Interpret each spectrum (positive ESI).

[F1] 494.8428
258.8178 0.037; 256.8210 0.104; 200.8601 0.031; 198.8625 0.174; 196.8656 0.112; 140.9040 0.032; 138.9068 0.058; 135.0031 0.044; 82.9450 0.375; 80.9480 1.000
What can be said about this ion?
Likely inorganic or metal-containing ion. It comes off at 18 s.

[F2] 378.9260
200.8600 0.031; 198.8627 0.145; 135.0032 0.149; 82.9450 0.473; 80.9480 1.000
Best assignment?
Likely inorganic or metal-containing ion. It comes off at 18 s.

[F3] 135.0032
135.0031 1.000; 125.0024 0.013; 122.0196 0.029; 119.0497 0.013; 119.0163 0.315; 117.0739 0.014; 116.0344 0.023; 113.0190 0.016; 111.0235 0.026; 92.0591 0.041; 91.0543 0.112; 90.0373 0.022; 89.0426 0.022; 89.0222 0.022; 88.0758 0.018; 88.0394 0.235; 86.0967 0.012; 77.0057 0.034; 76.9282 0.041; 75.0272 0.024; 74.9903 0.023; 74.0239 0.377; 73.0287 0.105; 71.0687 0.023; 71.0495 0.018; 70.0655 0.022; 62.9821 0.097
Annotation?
Formula: undetermined. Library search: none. It comes off at 18 s.

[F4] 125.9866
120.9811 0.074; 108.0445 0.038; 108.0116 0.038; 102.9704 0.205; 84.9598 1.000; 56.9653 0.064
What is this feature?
Reads as calcium adduct ion (CaC3H4NO2+). It comes off at 19 s.

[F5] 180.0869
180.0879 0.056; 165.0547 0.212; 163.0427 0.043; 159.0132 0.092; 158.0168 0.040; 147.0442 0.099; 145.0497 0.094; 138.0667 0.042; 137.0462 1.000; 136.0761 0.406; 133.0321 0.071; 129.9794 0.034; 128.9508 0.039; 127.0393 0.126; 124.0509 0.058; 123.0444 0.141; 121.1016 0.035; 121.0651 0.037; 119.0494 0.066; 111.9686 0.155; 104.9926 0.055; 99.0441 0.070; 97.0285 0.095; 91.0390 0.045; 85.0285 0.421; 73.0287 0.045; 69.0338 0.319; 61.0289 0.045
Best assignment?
Best ion formula, uncertain: C6H14NO5+. A better scan would help confirm this. Some main peaks are unassigned, so the spectrum may be mixed. It comes off at 19 s.

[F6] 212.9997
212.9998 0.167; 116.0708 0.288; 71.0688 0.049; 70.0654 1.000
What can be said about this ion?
Likely inorganic or metal-containing ion. A better scan would help confirm this. It comes off at 19 s.

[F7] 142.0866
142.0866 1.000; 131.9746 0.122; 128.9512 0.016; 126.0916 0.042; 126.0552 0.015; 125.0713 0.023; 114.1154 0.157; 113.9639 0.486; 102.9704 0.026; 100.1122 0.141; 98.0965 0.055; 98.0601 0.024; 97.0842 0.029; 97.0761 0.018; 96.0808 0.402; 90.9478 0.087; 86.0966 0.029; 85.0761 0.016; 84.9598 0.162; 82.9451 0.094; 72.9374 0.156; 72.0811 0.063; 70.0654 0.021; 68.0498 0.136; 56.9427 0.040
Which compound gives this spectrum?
Best ion formula, uncertain: C7H12NO2+. May be an in-source fragment. It comes off at 20 s.

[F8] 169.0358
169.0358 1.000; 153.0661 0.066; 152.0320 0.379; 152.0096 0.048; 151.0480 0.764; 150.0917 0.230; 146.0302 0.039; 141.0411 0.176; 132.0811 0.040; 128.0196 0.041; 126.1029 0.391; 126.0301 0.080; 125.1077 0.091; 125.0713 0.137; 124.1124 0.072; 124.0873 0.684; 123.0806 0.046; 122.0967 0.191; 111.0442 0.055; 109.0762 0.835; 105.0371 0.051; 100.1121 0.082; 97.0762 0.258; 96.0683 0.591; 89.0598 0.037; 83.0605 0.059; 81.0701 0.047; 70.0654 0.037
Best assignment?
The ion is C5H5N4O3+. Some main peaks are unassigned, so the spectrum may be mixed. It comes off at 20 s.

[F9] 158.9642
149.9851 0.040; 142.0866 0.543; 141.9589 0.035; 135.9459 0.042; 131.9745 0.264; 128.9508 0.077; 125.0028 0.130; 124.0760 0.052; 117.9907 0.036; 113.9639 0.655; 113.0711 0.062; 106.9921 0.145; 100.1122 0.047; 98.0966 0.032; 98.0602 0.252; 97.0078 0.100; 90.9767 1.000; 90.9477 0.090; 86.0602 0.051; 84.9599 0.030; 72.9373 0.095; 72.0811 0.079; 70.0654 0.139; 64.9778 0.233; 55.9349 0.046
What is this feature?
Likely inorganic or metal-containing ion. It comes off at 21 s.

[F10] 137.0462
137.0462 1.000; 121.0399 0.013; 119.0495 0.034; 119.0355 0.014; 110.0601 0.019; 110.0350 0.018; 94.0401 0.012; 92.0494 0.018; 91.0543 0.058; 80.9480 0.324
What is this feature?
The ion is C5H5N4O+. It comes off at 22 s.

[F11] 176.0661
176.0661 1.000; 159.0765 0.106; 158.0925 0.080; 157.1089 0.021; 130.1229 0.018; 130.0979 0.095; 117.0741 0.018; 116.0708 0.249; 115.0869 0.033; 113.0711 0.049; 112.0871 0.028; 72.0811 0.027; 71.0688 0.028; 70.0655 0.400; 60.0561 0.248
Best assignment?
Best ion formula, uncertain: C5H10N3O4+. A better scan would help confirm this. It comes off at 22 s.
Assigned peaks: 176.0661 C5H10N3O4+ precursor; 72.0811 C4H10N+; 70.0655 C4H8N+
Candidates for C5H9N3O4 [M+H]+, with the chance of each: Guanidinosuccinate, N=C(N)NC(CC(=O)O)C(=O)O: 0.43; not listed: 0.57

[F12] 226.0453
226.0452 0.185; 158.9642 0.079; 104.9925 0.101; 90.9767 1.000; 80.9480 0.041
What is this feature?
Likely inorganic or metal-containing ion. It comes off at 23 s.

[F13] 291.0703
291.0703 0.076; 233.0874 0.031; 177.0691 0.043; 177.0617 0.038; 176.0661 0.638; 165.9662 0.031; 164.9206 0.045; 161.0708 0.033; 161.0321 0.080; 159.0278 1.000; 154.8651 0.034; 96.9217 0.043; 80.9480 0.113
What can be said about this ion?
[M+Na]+ of C10H12N4O5, probably Inosine, O=c1nc[nH]c2c1ncn2C1OC(CO)C(O)C1O. It comes off at 23 s.
Assigned peaks: 291.0703 C10H12N4NaO5+ precursor; 176.0661 C5H10N3O4+; 159.0278 C5H4N4NaO+
Candidates for C10H12N4O5 [M+Na]+, with the chance of each: Inosine, O=c1nc[nH]c2c1ncn2C1OC(CO)C(O)C1O: 0.81; Allopurinol riboside, OCC1OC(n2ncc3c(O)ncnc32)C(O)C1O: 0.03; not listed: 0.16

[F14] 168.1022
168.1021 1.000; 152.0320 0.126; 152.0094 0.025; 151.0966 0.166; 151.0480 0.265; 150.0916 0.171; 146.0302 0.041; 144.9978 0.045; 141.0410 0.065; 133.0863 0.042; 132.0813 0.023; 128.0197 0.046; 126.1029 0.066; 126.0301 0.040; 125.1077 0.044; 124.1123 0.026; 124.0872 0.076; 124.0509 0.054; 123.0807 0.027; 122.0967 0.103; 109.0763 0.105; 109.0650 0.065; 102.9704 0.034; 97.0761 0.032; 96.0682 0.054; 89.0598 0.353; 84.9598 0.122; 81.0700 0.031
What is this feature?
The ion is C9H14NO2+. It comes off at 23 s.

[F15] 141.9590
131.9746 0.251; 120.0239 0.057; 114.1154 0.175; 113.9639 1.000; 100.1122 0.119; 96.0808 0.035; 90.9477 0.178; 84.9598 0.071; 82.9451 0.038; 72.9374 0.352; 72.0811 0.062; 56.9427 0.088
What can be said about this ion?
Likely inorganic or metal-containing ion. It comes off at 25 s.

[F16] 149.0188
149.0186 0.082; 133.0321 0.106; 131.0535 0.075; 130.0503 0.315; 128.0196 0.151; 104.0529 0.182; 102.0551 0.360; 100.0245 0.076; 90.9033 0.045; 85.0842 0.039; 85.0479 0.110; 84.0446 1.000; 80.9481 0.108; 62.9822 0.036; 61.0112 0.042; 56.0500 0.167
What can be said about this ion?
Formula: undetermined. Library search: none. It comes off at 26 s.

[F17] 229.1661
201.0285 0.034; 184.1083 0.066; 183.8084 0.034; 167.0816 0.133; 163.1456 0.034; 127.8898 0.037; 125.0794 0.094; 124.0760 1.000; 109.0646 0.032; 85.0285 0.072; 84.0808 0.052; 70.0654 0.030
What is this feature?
Small ions: 124.0760 C7H10NO+, 84.0808 C5H10N+. Ranked ion formulas (unconfirmed): C10H21N4O2+ 0.33. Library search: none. It comes off at 27 s.

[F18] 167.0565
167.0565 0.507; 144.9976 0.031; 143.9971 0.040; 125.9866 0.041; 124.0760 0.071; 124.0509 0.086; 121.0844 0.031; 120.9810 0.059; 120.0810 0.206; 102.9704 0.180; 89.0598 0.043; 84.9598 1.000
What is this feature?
C6H7N4O2+; most likely C6H6N4O2 as [M+H]+. No structure assigned. Some main peaks are unassigned, so the spectrum may be mixed. It comes off at 27 s.

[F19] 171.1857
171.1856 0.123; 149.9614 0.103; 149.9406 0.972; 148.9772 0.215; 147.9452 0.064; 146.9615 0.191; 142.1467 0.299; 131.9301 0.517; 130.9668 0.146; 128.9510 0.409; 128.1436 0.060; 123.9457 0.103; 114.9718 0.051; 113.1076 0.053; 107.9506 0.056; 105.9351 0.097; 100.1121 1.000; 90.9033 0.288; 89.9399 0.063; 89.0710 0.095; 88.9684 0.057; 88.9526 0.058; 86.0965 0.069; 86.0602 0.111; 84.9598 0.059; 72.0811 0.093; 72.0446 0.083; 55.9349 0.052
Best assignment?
C10H23N2+; most likely C10H22N2 as [M+H]+. No structure assigned. Some main peaks are unassigned, so the spectrum may be mixed. It comes off at 28 s.

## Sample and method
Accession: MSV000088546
